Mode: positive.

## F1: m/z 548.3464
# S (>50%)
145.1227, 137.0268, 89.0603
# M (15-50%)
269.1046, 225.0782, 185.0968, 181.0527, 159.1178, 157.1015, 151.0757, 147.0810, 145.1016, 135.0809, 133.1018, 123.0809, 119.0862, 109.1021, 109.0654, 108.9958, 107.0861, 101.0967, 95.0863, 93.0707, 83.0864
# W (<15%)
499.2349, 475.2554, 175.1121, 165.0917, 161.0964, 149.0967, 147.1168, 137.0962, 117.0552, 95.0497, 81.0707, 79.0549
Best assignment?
Low-mass fragments fit 165.0917 C10H13O2+, 159.1178 C12H15+, 157.1015 C12H13+, 149.0967 C10H13O+, 147.1168 C11H15+, 145.1227 C8H17O2+, 145.1016 C11H13+, 137.0962 C9H13O+, 135.0809 C9H11O+, 133.1018 C10H13+, 123.0809 C8H11O+, 119.0862 C9H11+, 117.0552 C5H9O3+, 109.1021 C8H13+, 109.0654 C7H9O+, 107.0861 C8H11+, 101.0967 C6H13O+, 95.0863 C7H11+, 95.0497 C6H7O+, 93.0707 C7H9+, 89.0603 C4H9O2+, 79.0549 C6H7+. Retention 9.7 min.

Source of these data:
Source given for the study: environmental samples
Instrument: Q Exactive
Material: seawater dissolved organic matter
Setting: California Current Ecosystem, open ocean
Extract: solid-phase extraction, PPL cartridge
Title: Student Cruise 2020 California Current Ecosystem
